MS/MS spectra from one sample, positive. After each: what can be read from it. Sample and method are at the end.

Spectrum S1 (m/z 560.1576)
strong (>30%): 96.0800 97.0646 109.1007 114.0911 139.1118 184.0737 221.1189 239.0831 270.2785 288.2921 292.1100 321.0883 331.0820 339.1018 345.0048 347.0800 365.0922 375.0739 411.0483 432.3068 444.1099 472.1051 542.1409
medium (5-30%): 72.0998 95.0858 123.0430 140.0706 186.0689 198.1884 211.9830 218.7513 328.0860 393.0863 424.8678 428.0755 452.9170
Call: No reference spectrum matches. No formula scored well. Small ions: 123.0430 C7H7O2+, 114.0911 C6H12NO+, 109.1007 C8H13+, 97.0646 C6H9O+, 96.0800 C6H10N+. Elutes at 8.3 min.

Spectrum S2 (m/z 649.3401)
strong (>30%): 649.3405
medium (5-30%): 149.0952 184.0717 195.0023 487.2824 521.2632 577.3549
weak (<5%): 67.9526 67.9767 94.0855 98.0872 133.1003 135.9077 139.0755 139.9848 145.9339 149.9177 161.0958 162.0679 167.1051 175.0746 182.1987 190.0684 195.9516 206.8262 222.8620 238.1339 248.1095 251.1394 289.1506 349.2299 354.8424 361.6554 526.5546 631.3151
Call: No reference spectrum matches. No formula scored well. Small ions: 149.0952 C10H13O+, 133.1003 C10H13+. Elutes at 8.6 min.

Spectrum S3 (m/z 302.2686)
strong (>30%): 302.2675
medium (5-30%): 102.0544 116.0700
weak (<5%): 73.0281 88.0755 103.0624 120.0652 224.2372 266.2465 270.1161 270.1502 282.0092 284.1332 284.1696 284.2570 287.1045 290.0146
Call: [M+H]+ of C17H35NO3; probably CCCCCCCCCCCCCNC(C(=O)O)C(C)O or a near isomer. Elutes at 8.1 min.
Structure candidates for C17H35NO3 [M+H]+, most likely first: CCCCCCCCCCCCCNC(C(=O)O)C(C)O, p=71%; something else, p=29%
Peaks: 73.0281: C3H5O2+; 102.0544: C4H8NO2+; 116.0700: C5H10NO2+; 120.0652: C4H10NO3+; 266.2465: C17H32NO+ (2 H2O lost); 284.2570: C17H34NO2+ (H2O lost); 302.2675: C17H36NO3+ (precursor)

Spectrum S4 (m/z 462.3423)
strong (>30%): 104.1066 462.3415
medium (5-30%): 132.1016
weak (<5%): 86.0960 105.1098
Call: [M+H]+ of C24H47NO7; a weak lead is LDGCC 14:0, CCCCCCCCCCCCCC(=O)OCC(O)COC(OCC[N+](C)(C)C)C(=O)[O-] or something close to it. Elutes at 8.7 min.
Structure candidates for C24H47NO7 [M+H]+, most likely first: LDGCC 14:0, CCCCCCCCCCCCCC(=O)OCC(O)COC(OCC[N+](C)(C)C)C(=O)[O-], p=63%; something else, p=37%
Peaks: 104.1066: C5H14NO+; 132.1016: C6H14NO2+; 462.3415: C24H48NO7+ (precursor)

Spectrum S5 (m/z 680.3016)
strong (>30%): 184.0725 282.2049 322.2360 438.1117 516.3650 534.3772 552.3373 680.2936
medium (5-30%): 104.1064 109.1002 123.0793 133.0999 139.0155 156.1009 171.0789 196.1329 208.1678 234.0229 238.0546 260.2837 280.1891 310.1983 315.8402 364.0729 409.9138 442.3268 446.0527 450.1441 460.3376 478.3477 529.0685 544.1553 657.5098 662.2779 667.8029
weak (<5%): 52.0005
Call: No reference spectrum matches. No formula scored well. Small ions: 156.1009 C8H14NO2+, 109.1002 C8H13+, 104.1064 C5H14NO+. Often a marker: 104.1064 (choline); isomers are possible. Elutes at 8.1 min.

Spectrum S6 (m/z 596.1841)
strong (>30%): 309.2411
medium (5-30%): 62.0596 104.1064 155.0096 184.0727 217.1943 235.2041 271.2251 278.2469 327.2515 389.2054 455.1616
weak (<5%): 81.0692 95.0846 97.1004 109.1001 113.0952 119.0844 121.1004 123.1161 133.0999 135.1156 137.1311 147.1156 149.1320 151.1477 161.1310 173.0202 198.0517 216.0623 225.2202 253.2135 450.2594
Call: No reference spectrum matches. No formula scored well. Small ions: 104.1064 C5H14NO+, 62.0596 C2H8NO+. Elutes at 8.0 min.

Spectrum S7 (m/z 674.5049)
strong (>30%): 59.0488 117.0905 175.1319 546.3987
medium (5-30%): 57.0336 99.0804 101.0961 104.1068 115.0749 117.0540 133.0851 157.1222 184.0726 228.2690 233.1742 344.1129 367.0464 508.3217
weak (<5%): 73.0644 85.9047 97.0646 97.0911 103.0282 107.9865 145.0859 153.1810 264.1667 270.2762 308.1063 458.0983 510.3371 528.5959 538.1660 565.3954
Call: [M+NH4]+ of C33H68O12, probably PPG (11), CC(O)COC(C)COC(C)COC(C)COC(C)COC(C)COC(C)COC(C)COC(C)COC(C)COC(C)CO. Class: Organooxygen compounds. Elutes at 8.8 min.
Structure candidates for C33H68O12 [M+NH4]+, most likely first: PPG (11), CC(O)COC(C)COC(C)COC(C)COC(C)COC(C)COC(C)COC(C)COC(C)COC(C)COC(C)CO, p=71%; something else, p=29%
Peaks: 57.0336: C3H5O+; 59.0488: C3H7O+; 73.0644: C4H9O+; 97.0646: C6H9O+; 99.0804: C6H11O+; 101.0961: C6H13O+; 115.0749: C6H11O2+; 117.0540: C5H9O3+; 117.0905: C6H13O2+; 133.0851: C6H13O3+; 145.0859: C7H13O3+; 157.1222: C9H17O2+; 175.1319: C9H19O3+; 184.0726: C9H12O4+•; 233.1742: C12H25O4+

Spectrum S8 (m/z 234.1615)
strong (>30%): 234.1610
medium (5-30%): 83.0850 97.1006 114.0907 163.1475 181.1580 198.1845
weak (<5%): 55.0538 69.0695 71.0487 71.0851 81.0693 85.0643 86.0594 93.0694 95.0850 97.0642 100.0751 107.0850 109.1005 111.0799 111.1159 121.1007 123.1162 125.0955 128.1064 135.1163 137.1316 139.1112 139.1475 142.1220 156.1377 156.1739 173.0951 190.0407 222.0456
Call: Best ion formula, uncertain: C12H25ClNO+. Elutes at 8.7 min.
Peaks: 69.0695: C5H9+; 81.0693: C6H9+; 83.0850: C6H11+; 86.0594: C4H8NO+; 93.0694: C7H9+; 95.0850: C7H11+; 97.0642: C6H9O+; 97.1006: C7H13+; 100.0751: C5H10NO+; 107.0850: C8H11+; 109.1005: C8H13+; 111.0799: C7H11O+; 114.0907: C6H12NO+; 121.1007: C9H13+; 123.1162: C9H15+; 125.0955: C8H13O+; 128.1064: C7H14NO+; 139.1475: C10H19+ (C2H6ClNO lost); 142.1220: C8H16NO+ (C4H9Cl lost); 198.1845: C12H24NO+ (HCl lost); 234.1610: C12H25ClNO+ (precursor)

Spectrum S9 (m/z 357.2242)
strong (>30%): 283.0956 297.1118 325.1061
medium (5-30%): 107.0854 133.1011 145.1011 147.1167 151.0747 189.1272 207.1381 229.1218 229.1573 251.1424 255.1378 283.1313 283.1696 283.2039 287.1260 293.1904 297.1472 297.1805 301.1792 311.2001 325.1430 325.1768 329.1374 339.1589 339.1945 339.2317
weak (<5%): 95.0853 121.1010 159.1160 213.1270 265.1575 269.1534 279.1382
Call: Best ion formula, uncertain: C17H34NaO6+. Another ion of the same compound would help confirm this. Elutes at 8.7 min.

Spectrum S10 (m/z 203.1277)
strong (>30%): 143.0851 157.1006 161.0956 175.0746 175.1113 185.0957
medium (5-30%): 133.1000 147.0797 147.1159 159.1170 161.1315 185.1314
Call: Composition C10H19O4+; not identified further. May be an in-source fragment. Elutes at 8.1 min.

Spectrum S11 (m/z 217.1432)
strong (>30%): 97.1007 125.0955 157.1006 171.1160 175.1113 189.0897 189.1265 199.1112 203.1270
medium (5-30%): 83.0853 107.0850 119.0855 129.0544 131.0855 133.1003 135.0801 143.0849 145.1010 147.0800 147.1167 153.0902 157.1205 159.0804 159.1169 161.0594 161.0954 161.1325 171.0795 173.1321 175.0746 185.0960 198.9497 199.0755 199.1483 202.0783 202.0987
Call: Ion C11H21O4+, likely [M+H]+ of C11H20O4; structure open. Elutes at 8.1 min.

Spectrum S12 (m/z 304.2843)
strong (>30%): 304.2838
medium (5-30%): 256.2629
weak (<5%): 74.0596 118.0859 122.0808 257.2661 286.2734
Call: [M+H]+ of C17H37NO3; a weak lead is N,N-bis(2-hydroxyethyl)tridecan-1-amine oxide, CCCCCCCCCCCCC[N+]([O-])(CCO)CCO or something close to it. Class: Organonitrogen compounds. Elutes at 8.1 min.
Structure candidates for C17H37NO3 [M+H]+, most likely first: N,N-bis(2-hydroxyethyl)tridecan-1-amine oxide, CCCCCCCCCCCCC[N+]([O-])(CCO)CCO, p=69%; something else, p=31%
Peaks: 74.0596: C3H8NO+; 118.0859: C5H12NO2+; 122.0808: C4H12NO3+; 256.2629: C16H34NO+ (CH4O2 lost); 286.2734: C17H36NO2+ (H2O lost); 304.2838: C17H38NO3+ (precursor)

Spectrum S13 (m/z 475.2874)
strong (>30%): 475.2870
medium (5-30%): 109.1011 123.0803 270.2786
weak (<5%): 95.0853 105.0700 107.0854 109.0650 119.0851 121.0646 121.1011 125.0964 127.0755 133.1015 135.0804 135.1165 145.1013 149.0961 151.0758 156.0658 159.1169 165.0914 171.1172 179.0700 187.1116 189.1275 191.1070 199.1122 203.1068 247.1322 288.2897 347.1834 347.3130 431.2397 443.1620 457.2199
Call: Ion C22H44NaO9+, likely [M+Na]+ of C22H44O9; structure open. Another ion of the same compound would help confirm this. Elutes at 8.2 min.
Peaks: 95.0853: C7H11+; 105.0700: C8H9+; 107.0854: C8H11+; 109.0650: C7H9O+; 109.1011: C8H13+; 119.0851: C9H11+; 121.0646: C8H9O+; 121.1011: C9H13+; 123.0803: C8H11O+; 125.0964: C8H13O+; 127.0755: C7H11O2+; 133.1015: C10H13+; 135.0804: C9H11O+; 135.1165: C10H15+; 145.1013: C11H13+; 149.0961: C10H13O+; 159.1169: C12H15+; 179.0700: C10H11O3+; 187.1116: C13H15O+; 247.1322: C15H19O3+; 347.3130: C20H43O4+; 475.2870: C22H44NaO9+ (precursor)

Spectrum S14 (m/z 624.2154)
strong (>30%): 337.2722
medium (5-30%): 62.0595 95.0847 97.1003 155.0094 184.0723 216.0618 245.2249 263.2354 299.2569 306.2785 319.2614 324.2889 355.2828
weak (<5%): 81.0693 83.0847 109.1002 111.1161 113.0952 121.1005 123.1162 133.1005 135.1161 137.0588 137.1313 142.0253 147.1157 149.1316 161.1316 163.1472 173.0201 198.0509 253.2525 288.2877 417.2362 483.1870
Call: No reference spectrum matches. No formula scored well. Small ions: 97.1003 C7H13+, 95.0847 C7H11+, 62.0595 C2H8NO+. Elutes at 8.6 min.

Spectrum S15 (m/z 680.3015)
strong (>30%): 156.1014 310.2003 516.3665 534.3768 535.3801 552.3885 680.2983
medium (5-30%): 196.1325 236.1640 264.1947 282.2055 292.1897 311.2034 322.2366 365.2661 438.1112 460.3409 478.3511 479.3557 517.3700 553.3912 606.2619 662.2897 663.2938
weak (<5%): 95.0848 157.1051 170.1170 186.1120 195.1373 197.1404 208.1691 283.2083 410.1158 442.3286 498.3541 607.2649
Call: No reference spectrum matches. No formula scored well. Mass differences fit H2O to 662.2897. Small ions: 156.1014 C8H14NO2+. Elutes at 8.6 min.

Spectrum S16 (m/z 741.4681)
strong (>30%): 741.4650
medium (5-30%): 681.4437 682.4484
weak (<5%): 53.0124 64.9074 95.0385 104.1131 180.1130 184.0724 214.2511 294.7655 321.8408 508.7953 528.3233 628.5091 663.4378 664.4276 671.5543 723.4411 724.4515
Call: Best ion formula, uncertain: C45H66NaO7+. This scan alone may not settle the call. Elutes at 7.8 min.
Peaks: 663.4378: C45H59O4+ (H7NaO3 lost); 681.4437: C43H62NaO5+ (C2H4O2 lost); 741.4650: C45H66NaO7+ (precursor)

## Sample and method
Source given for the study: environmental samples
Acquired on: LTQ Orbitrap Elite
Study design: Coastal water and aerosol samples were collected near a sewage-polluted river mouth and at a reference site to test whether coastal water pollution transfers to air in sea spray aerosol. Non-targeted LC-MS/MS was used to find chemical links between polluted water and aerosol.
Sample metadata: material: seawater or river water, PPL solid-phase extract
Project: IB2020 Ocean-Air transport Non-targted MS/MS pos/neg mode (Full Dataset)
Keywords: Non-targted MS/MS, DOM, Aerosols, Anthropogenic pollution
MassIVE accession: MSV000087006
